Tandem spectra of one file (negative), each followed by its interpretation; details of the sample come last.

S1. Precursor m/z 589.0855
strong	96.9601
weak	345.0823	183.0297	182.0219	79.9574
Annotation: Reads as inorganic or metal-containing ion. CE 27.5.

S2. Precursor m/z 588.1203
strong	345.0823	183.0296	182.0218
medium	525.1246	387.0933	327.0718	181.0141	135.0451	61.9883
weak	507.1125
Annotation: Candidate ion formulas, none certain: C27H26NO12S- (score 0.17, explains 98%). CE 27.5.

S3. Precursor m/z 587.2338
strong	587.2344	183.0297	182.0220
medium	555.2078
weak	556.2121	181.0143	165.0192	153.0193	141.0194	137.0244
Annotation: Candidate ion formulas, none certain: C27H39O14- (score 0.89, explains 97%). If right, neutral C27H40O14, [M-H]-. Under C27H39O14-: fragment formulas: 555.2078 C26H35O13-, 183.0297 C8H7O5-, 181.0143 C8H5O5-, 165.0192 C8H5O4-, 153.0193 C7H5O4-, 141.0194 C6H5O4-, 137.0244 C7H5O3-. Precursor loses CH4O to 555.2078. CE 27.5.

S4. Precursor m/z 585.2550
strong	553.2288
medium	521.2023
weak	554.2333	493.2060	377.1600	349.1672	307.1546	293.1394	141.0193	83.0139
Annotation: C28H41O13-; most likely C28H42O13 as [M-H]-. No structure assigned. CE 27.5.
Fragment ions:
83.0139 C4H3O2-
521.2023 C26H33O11- loss of C2H8O2
553.2288 C27H37O12- loss of CH4O

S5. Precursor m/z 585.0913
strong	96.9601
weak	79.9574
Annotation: Reads as inorganic or metal-containing ion. CE 27.5.

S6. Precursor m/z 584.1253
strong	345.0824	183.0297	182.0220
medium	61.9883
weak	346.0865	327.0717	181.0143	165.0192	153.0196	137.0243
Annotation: Candidate ion formulas, none certain: C24H26NO16- (score 0.87, explains 96%). Under C24H26NO16-: fragment formulas: 345.0824 C14H17O10-, 183.0297 C8H7O5-, 181.0143 C8H5O5-. CE 27.5.

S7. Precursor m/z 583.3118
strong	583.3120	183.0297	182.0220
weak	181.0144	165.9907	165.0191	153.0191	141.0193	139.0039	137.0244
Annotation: Candidate ion formulas, none certain: C30H47O11- (score 0.83, explains 97%). If right, neutral C30H48O11, [M-H]-. Under C30H47O11-: fragments: 183.0297 C8H7O5-, 181.0144 C8H5O5-, 165.0191 C8H5O4-, 153.0191 C7H5O4-, 141.0193 C6H5O4-, 137.0244 C7H5O3-. CE 27.5.

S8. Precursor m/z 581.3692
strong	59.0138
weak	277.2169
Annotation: Best ion formula, uncertain: C32H53O9-. CE 27.5.
Fragment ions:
59.0138 C2H3O2-
277.2169 C18H29O2-

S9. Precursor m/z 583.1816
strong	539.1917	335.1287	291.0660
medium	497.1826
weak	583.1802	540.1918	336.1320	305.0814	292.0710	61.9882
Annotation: Best ion formula, uncertain: C30H31O12-. CE 27.5.
Fragment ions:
291.0660 C18H11O4-
335.1287 C21H19O4-
497.1826 C27H29O9- loss of C3H2O3
539.1917 C29H31O10- loss of CO2
583.1802 C30H31O12- (precursor)

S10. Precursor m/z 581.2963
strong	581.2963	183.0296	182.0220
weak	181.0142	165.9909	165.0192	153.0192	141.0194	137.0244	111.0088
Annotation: Candidate ion formulas, none certain: C30H45O11- (score 0.85, explains 97%). If right, neutral C30H46O11, [M-H]-. Under C30H45O11-: fragment formulas: 183.0296 C8H7O5-, 181.0142 C8H5O5-, 165.0192 C8H5O4-, 153.0192 C7H5O4-, 141.0194 C6H5O4-, 137.0244 C7H5O3-. CE 27.5.

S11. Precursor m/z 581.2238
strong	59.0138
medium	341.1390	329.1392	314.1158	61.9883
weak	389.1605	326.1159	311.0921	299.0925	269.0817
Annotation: Best ion formula, uncertain: C28H37O13-. CE 27.5.
Fragment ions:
59.0138 C2H3O2-
269.0817 C16H13O4-
299.0925 C17H15O5-
311.0921 C18H15O5-
314.1158 C18H18O5-•
329.1392 C19H21O5-
341.1390 C20H21O5-
389.1605 C21H25O7-

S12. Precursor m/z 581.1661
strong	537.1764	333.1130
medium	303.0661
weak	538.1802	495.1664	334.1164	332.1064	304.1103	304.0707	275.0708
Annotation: Best ion formula, uncertain: C30H29O12-. CE 27.5.
Fragment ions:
275.0708 C18H11O3-
303.0661 C19H11O4-
333.1130 C21H17O4-
495.1664 C27H27O9- loss of C3H2O3
537.1764 C29H29O10- loss of CO2

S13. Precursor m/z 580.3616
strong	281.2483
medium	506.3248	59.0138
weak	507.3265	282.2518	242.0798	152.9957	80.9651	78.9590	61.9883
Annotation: A weak lead: LPC 18:1, C26H52NO7P, [M+CH3COO]-. CE 27.5.
Fragment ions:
59.0138 C2H3O2-
78.9590 O3P-
281.2483 C18H33O2-
506.3248 C25H49NO7P- loss of C3H6O2

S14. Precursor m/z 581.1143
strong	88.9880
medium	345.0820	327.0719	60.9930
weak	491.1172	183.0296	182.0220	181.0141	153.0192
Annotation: Best ion formula, uncertain: C25H25O16-. CE 27.5.
Fragment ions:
60.9930 CHO3-
88.9880 C2HO4-
181.0141 C8H5O5-
183.0296 C8H7O5-
327.0719 C14H15O9-
345.0820 C14H17O10-

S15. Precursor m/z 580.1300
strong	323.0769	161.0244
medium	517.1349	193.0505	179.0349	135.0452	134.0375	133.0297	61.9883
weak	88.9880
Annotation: Candidate ion formulas, none certain: C25H26NO15- (score 0.75, explains 91%). Under C25H26NO15-: assigned ions: 323.0769 C15H15O8-, 193.0505 C10H9O4-, 179.0349 C9H7O4-, 161.0244 C9H5O3-, 135.0452 C8H7O2-, 133.0297 C8H5O2-, 88.9880 C2HO4-. CE 27.5.

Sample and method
Species named by the depositors: Pleuropterus multiflorus
MS platform: Q Exactive
Data set: Reference metabolome of Pleuropterus multiflorus, several tissues, redundant spectra removed
